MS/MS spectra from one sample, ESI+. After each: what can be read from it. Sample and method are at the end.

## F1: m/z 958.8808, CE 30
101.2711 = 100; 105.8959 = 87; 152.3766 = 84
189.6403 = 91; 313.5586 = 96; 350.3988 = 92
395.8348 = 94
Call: Ion formula probably C61H116NO6+. This scan alone may not settle the call. Some main peaks are unassigned, so the spectrum may be mixed. Observed at 1338 s.

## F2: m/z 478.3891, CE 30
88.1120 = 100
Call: Composition C29H52NO4+; not identified further. Class: Steroids and steroid derivatives. This scan alone may not settle the call. Confidence 0.91. Observed at 1338 s.
Assigned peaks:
  88.1120 C5H14N+

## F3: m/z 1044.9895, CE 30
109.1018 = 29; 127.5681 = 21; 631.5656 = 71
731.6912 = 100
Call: Ion formula probably C67H130NO6+. Observed at 1338 s.
Assigned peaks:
  731.6912 C48H91O4+
  631.5656 C41H75O4+
  109.1018 C8H13+

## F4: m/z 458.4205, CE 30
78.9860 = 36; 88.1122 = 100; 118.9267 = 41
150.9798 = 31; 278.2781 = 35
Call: Ion formula probably C27H56NO4+. This scan alone may not settle the call. Some main peaks are unassigned, so the spectrum may be mixed. The spectrum may be mixed. Observed at 1338 s.

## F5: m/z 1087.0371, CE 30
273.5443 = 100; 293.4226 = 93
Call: Ion formula probably C70H136NO6+. This scan alone may not settle the call. Some main peaks are unassigned, so the spectrum may be mixed. Observed at 1338 s.

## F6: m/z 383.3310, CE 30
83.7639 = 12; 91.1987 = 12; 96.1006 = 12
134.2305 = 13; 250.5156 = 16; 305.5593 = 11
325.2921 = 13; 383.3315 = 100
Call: Ion formula probably C27H43O+. This scan alone may not settle the call. Observed at 1339 s.

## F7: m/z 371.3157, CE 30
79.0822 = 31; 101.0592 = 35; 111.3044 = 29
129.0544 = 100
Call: Ion formula probably C22H43O4+. Confidence 0.72. Observed at 1339 s.
Assigned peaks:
  129.0544 C6H9O3+
  101.0592 C5H9O2+

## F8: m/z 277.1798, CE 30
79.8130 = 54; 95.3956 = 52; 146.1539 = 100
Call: Ion formula probably C17H25O3+. This ion alone may not settle the call. Some main peaks are unassigned, so the spectrum may be mixed. The spectrum may be mixed. Observed at 1339 s.

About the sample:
Organism or sample type: Caenorhabditis elegans
MS platform: Thermo Orbitrap ID-X Tribrid
Sample: genotype: wild type; time: day 1 adult; medium: NGM plates with OP50, 51 mM NaCl; method: positive mode lipidomics, C18; material: whole worms (day 1 adults); chromatography: Reversed phase; Thermo Accucore Vanquish C18+ UHPLC (100 x 2.1mm, 1.5um)
Project: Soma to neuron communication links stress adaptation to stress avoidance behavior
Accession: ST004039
